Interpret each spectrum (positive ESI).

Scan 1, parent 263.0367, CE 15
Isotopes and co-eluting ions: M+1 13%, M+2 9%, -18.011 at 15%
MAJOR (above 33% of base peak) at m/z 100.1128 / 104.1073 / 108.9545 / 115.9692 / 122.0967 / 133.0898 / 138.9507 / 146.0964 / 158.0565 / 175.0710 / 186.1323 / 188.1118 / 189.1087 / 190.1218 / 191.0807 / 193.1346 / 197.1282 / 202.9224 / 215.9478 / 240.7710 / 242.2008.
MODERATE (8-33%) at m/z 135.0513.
Unknown. Retention time: 897 s.

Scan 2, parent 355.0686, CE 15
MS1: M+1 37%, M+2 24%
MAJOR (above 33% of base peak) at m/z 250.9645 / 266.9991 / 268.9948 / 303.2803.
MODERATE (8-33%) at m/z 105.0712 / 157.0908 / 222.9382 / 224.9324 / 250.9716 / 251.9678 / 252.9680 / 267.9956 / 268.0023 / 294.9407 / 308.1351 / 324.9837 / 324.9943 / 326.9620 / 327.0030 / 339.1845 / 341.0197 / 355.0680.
Small ions: 105.0712 C8H9+. Retention time: 1065 s.

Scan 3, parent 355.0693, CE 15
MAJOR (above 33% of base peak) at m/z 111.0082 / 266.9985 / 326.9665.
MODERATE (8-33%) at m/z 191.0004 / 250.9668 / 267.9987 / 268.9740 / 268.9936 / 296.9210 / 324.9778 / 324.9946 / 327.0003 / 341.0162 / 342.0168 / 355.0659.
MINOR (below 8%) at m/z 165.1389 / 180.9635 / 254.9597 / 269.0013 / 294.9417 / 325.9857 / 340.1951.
Small ions: 111.0082 C5H3O3+. Retention time: 934 s.

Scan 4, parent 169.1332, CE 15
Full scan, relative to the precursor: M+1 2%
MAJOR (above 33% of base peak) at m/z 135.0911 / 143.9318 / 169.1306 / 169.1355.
Tentative composition C9H17N2O+. This scan alone may not settle the call. Retention time: 1224 s.

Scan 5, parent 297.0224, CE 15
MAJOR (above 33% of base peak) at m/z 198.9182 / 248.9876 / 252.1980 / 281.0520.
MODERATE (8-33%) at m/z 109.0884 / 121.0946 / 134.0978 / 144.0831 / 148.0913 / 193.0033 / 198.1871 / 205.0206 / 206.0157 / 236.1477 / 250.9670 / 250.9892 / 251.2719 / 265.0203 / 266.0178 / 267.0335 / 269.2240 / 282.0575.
Not annotated. The spectrum may be mixed. Retention time: 911 s.

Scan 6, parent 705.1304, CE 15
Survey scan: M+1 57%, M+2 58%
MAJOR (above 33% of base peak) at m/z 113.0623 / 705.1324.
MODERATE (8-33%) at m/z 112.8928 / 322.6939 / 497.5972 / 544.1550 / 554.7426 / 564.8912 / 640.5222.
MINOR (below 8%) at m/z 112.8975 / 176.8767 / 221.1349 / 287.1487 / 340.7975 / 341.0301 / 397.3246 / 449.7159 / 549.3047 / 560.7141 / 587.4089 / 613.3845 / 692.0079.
No confident match or formula. Retention time: 1360 s.

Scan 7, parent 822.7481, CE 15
MAJOR (above 33% of base peak) at m/z 523.4695 [C33H63O4+] / 549.4836 / 550.4874 / 551.4936 / 551.5119 / 552.5095.
MODERATE (8-33%) at m/z 109.1021 [C8H13+] / 205.1921 / 271.2285 [C16H31O3+] / 313.2715 / 431.4954 / 515.3519 / 522.4576 / 524.4815 / 537.4805 / 563.5015 [C36H67O4+] / 565.5158 [C36H69O4+] / 577.5200 [C37H69O4+] / 591.5360 [C38H71O4+] / 613.3989.
MINOR (below 8%) at m/z 563.5194 / 579.5264.
Tentative composition C51H100NO6+. The spectrum may be mixed. Retention time: 944 s.

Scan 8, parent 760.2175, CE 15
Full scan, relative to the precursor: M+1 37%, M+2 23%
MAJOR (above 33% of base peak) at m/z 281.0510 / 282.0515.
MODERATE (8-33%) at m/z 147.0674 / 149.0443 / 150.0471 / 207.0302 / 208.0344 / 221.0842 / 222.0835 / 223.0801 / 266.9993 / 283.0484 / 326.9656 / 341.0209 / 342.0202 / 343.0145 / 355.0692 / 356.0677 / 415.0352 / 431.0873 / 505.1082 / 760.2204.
Likely siloxane background ion. Retention time: 893 s.

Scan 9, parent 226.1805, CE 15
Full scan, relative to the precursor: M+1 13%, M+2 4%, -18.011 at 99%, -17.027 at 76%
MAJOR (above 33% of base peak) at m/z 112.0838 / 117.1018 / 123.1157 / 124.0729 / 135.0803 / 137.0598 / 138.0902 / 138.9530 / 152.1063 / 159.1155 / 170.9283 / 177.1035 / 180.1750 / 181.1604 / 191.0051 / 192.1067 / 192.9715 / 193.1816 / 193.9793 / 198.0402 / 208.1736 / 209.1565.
Neutral losses: CH3NO to 181.1604, CH2O2 to 180.1750. Retention time: 878 s.

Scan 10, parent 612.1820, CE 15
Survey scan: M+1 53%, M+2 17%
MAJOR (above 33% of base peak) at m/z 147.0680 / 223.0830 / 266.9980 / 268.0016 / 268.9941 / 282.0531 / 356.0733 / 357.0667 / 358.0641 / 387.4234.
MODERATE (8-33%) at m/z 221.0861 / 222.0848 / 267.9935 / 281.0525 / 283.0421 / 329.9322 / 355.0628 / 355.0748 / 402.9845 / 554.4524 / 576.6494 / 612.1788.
Likely siloxane background ion. This scan alone may not settle the call. Retention time: 1462 s.

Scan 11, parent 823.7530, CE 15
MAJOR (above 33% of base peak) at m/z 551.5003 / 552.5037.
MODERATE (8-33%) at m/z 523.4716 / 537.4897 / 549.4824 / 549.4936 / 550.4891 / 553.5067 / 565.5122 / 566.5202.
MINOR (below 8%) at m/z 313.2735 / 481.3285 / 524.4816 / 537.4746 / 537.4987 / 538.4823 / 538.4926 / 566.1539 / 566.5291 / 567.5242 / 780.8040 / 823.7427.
Tentative composition C51H100NO6+. The selected precursor is its M+1 isotope peak. Retention time: 957 s.

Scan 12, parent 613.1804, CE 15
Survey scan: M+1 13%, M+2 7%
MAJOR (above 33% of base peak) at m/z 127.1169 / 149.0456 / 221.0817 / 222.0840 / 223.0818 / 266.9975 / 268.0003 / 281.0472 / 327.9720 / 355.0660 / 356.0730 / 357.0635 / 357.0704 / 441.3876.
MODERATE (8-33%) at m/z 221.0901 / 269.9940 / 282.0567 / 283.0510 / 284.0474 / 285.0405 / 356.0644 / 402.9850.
Ranked ion formulas (unconfirmed): C19H38N2O18P+ (score 0.11, explains 91%). Retention time: 1207 s.

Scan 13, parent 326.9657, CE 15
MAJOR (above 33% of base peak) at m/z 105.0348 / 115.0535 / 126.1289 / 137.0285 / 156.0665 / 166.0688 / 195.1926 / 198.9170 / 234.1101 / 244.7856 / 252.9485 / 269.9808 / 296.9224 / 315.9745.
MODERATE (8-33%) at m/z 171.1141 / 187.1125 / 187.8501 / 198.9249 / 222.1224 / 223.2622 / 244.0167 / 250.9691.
Small ions: 126.1289 C8H16N+. The spectrum may be mixed. Retention time: 922 s.

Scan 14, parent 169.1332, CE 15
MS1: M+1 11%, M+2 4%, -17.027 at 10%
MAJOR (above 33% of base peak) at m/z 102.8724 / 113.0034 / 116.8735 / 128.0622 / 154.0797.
Tentative composition C9H17N2O+. This scan alone may not settle the call. Some main peaks are unassigned, so the spectrum may be mixed. Retention time: 1283 s.

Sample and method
Instrument: Waters SYNAPT G2-S
